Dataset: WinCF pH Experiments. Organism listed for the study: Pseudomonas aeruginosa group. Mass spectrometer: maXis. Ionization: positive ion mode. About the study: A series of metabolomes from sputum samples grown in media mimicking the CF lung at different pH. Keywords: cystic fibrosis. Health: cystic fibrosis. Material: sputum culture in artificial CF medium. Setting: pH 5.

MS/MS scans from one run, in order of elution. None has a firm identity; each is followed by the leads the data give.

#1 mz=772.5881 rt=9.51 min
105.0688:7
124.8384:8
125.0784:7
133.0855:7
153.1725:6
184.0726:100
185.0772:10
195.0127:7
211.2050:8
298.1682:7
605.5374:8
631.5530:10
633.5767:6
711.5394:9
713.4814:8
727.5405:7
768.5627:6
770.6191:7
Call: Best ion formula, uncertain: C43H83NO8P+. Likely class: Glycerophospholipids.
Peak assignments: m/z 105.0688 C8H9+; m/z 184.0726 C5H15NO4P+; m/z 211.2050 C14H27O+

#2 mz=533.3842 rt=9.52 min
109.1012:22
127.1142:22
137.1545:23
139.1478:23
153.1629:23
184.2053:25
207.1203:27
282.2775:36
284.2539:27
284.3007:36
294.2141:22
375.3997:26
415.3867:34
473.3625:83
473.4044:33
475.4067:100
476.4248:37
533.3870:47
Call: Precursor loses C2H4O2 to 473.3625. Low-mass fragments fit 153.1629 C11H21+, 139.1478 C10H19+, 109.1012 C8H13+.

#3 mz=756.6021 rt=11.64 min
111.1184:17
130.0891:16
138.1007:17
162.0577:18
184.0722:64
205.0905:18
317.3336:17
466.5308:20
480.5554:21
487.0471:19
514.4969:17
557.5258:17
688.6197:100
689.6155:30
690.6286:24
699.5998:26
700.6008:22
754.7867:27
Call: Unassigned.

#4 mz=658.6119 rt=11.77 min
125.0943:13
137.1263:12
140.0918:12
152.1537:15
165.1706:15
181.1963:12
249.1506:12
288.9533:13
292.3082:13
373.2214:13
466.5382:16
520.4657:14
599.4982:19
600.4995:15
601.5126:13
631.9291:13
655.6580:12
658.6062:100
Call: Composition C41H81NNaO3+; not identified further. Another ion of the same compound would help confirm this.
